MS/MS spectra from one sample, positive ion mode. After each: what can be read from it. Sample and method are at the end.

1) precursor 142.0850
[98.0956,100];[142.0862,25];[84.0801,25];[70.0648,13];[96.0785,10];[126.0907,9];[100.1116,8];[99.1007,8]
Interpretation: Likely formula C7H11NO2 ([M+H]+, ion C7H12NO2+). Retention 0.3 min.
Peak assignments: 70.0648 C4H8N+ loss of C3H4O2; 84.0801 C5H10N+ loss of C2H2O2; 96.0785 C6H10N+ loss of CH2O2; 98.0956 C6H12N+ loss of CO2; 142.0862 C7H12NO2+ (precursor)

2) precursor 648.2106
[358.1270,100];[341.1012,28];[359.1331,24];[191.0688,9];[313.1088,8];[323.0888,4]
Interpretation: Likely formula C34H33NO12 ([M+H]+, ion C34H34NO12+). Retention 1.4 min.
Peak assignments: 191.0688 C11H11O3+; 313.1088 C11H21O10+; 323.0888 C19H15O5+; 341.1012 C19H17O6+; 358.1270 C19H20NO6+

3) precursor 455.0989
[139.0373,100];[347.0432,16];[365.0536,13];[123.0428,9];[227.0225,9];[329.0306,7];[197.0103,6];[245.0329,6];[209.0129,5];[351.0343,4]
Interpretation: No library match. Formula: undetermined. Retention 1.7 min.

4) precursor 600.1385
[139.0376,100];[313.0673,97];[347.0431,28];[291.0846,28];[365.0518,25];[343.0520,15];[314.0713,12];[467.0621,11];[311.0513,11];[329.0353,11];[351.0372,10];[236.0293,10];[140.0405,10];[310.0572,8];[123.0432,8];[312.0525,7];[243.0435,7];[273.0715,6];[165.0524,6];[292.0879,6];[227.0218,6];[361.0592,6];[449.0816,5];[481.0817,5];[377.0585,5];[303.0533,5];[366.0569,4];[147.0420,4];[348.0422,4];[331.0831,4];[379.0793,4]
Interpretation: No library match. Ranked ion formulas (unconfirmed): C21H30NO19+ (96% of fragment height). Retention 1.8 min.

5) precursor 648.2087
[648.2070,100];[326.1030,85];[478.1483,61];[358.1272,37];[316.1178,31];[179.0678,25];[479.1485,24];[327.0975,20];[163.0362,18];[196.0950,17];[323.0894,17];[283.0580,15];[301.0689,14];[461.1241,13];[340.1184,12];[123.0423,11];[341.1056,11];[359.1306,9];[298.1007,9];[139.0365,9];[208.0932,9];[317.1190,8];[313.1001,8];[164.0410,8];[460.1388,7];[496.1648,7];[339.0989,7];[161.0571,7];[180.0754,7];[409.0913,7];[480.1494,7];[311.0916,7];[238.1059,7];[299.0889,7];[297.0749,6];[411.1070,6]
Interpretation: Likely formula C34H33NO12 ([M+H]+, ion C34H34NO12+). Retention 2.4 min.
Peak assignments: 123.0423 C7H7O2+; 139.0365 C7H7O3+; 161.0571 C10H9O2+; 163.0362 C9H7O3+; 179.0678 C10H11O3+; 196.0950 C10H14NO3+; 238.1059 C12H16NO4+; 283.0580 C16H11O5+; 297.0749 C17H13O5+; 299.0889 C17H15O5+; 301.0689 C16H13O6+; 313.1001 C25H13+; 316.1178 C17H18NO5+; 323.0894 C19H15O5+; 327.0975 C22H15O3+; 339.0989 C23H15O3+; 341.1056 C12H21O11+; 358.1272 C19H20NO6+; 409.0913 C22H17O8+; 411.1070 C22H19O8+; 461.1241 C26H21O8+ loss of C8H13NO4; 478.1483 C26H24NO8+ loss of C8H10O4; 648.2070 C34H34NO12+ (precursor)

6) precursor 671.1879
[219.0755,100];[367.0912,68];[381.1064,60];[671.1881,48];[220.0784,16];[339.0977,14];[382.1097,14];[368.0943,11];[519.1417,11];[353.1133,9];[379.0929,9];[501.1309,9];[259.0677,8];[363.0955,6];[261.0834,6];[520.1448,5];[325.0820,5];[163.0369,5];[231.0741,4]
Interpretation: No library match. Ranked ion formulas (unconfirmed): C23H35N4O19+ (100% of fragment height). Retention 2.8 min.

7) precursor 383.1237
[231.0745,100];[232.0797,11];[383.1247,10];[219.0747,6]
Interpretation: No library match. Ranked ion formulas (unconfirmed): C20H19N2O6+ (100% of fragment height). Retention 3.0 min.

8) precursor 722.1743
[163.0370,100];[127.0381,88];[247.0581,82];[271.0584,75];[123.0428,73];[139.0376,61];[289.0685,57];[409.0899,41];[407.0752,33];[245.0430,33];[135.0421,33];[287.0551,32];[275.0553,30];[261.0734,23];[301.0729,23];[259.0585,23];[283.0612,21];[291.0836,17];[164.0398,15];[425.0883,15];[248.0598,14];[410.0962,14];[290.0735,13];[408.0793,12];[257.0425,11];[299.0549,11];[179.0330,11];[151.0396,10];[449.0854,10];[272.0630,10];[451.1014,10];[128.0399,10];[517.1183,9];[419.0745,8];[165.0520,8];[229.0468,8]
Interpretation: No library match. Ranked ion formulas (unconfirmed): C35H32NO16+ (97% of fragment height). Retention 3.1 min.

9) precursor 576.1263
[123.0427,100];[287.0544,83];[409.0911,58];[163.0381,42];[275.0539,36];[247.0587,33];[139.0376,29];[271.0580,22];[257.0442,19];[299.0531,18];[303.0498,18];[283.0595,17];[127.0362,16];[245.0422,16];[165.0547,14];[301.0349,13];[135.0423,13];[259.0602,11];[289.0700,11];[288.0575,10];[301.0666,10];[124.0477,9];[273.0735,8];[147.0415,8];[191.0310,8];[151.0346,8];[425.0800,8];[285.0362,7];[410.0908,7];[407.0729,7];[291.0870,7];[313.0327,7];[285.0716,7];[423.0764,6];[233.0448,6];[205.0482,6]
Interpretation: Tentative composition C30H23O12+. What was isolated is the M+1 isotope of that ion. Retention 3.2 min.

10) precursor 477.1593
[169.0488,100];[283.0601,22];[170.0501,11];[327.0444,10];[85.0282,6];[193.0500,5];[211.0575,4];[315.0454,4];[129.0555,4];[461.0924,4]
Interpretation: Likely formula C20H28O13 ([M+H]+, ion C20H29O13+). Likely class: Organooxygen compounds. Retention 3.2 min.
Candidates for C20H28O13 [M+H]+, with the chance of each: CC(=O)c1c(O)cc(OC2OC(CO)C(O)C(O)C2OC2OC(C)C(O)C(O)C2O)cc1O (11%); CC(=O)c1c(O)cc(OC2OC(COC3OC(C)C(O)C(O)C3O)C(O)C(O)C2O)cc1O (in silico) (9%); something else (80%)
Peak assignments: 85.0282 C4H5O2+; 129.0555 C6H9O3+; 169.0488 C8H9O4+; 193.0500 C10H9O4+; 211.0575 C10H11O5+

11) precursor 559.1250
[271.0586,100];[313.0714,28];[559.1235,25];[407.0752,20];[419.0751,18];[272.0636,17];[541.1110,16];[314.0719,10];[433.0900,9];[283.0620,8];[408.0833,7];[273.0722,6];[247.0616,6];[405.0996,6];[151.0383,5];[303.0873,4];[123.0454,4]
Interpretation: Tentative composition C30H23O11+. Retention 3.4 min.
Peak assignments: 151.0383 C8H7O3+; 271.0586 C15H11O5+; 273.0722 C15H13O5+; 407.0752 C22H15O8+ loss of C8H8O3; 419.0751 C23H15O8+ loss of C7H8O3; 433.0900 C24H17O8+ loss of C6H6O3; 541.1110 C30H21O10+ loss of H2O; 559.1235 C30H23O11+ (precursor)

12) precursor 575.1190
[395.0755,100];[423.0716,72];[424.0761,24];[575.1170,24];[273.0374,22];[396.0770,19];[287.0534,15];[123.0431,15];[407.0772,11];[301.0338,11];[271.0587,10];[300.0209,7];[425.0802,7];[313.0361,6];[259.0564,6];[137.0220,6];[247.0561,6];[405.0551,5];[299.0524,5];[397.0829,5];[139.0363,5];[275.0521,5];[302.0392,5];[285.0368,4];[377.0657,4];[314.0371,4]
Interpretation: Tentatively O=C1Oc2cc(O)c3c(c2C12c1c(O)cc(O)cc1OC2c1ccc(O)c(O)c1)OC(c1ccc(O)c(O)c1)C(O)C3 (C30H22O12, [M+H]+). Retention 4.0 min.
Candidates for C30H22O12 [M+H]+, with the chance of each: O=C1Oc2cc(O)c3c(c2C12c1c(O)cc(O)cc1OC2c1ccc(O)c(O)c1)OC(c1ccc(O)c(O)c1)C(O)C3 (55%); O=C1Oc2c3c(cc(O)c2C12c1c(O)cc(O)cc1OC2c1ccc(O)c(O)c1)OC(c1ccc(O)c(O)c1)C(O)C3 (8%); O=C1C2c3c(O)cc(O)cc3OC1(c1ccc(O)c(O)c1)Oc1cc(O)c3c(c12)OC(c1ccc(O)c(O)c1)C(O)C3 (in silico) (5%); something else (32%)
Peak assignments: 123.0431 C7H7O2+; 137.0220 C7H5O3+; 139.0363 C7H7O3+; 247.0561 C13H11O5+; 259.0564 C14H11O5+; 271.0587 C15H11O5+; 273.0374 C14H9O6+; 275.0521 C14H11O6+; 285.0368 C15H9O6+; 287.0534 C15H11O6+; 299.0524 C16H11O6+; 301.0338 C15H9O7+; 395.0755 C21H15O8+ loss of C9H8O4; 405.0551 C22H13O8+ loss of C8H10O4; 407.0772 C22H15O8+ loss of C8H8O4; 423.0716 C22H15O9+ loss of C8H8O3; 575.1170 C30H23O12+ (precursor)

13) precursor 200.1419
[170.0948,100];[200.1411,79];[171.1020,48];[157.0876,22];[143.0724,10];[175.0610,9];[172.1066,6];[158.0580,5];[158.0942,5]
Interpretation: Tentative composition C14H18N+. Retention 4.1 min.
Candidates for C14H17N [M+H]+, with the chance of each: 6-butan-2-yl-2-methylquinoline, CCC(C)c1ccc2nc(C)ccc2c1 (13%); 2-butan-2-yl-4-methylquinoline, CCC(C)c1cc(C)c2ccccc2n1 (7%); something else (80%)
Peak assignments: 158.0942 C11H12N+ loss of C3H6; 170.0948 C12H12N+ loss of C2H6; 200.1411 C14H18N+ (precursor)

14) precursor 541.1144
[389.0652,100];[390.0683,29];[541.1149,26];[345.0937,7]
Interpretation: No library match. Ranked ion formulas (unconfirmed): C27H25O10S+ (100% of fragment height). Retention 4.6 min.

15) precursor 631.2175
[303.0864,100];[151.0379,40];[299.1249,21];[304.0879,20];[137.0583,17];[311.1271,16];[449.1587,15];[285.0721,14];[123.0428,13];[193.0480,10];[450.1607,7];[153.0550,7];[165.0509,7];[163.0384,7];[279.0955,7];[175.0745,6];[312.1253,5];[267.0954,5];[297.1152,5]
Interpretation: Tentative composition C35H35O11+. A better scan would help confirm this. Retention 4.9 min.
Peak assignments: 123.0428 C7H7O2+; 137.0583 C8H9O2+; 151.0379 C8H7O3+; 153.0550 C8H9O3+; 163.0384 C9H7O3+; 175.0745 C11H11O2+; 193.0480 C10H9O4+; 285.0721 C16H13O5+; 297.1152 C11H21O9+; 299.1249 C18H19O4+; 303.0864 C16H15O6+; 311.1271 C19H19O4+; 449.1587 C26H25O7+ loss of C9H10O4

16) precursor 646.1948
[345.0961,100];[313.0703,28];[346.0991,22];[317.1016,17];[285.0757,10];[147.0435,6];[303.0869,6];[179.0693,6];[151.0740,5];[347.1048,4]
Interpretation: Tentative composition C34H32NO12+. This ion alone may not settle the call. Retention 5.0 min.
Peak assignments: 147.0435 C9H7O2+; 151.0740 C9H11O2+; 179.0693 C10H11O3+; 285.0757 C16H13O5+; 313.0703 C17H13O6+; 317.1016 C17H17O6+; 345.0961 C18H17O7+

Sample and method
Source given for the study: food metagenome
Acquired on: maXis
Method: dilution 1x
Material: husk of betel nut
Title: GFOP - subsets - Qemistree
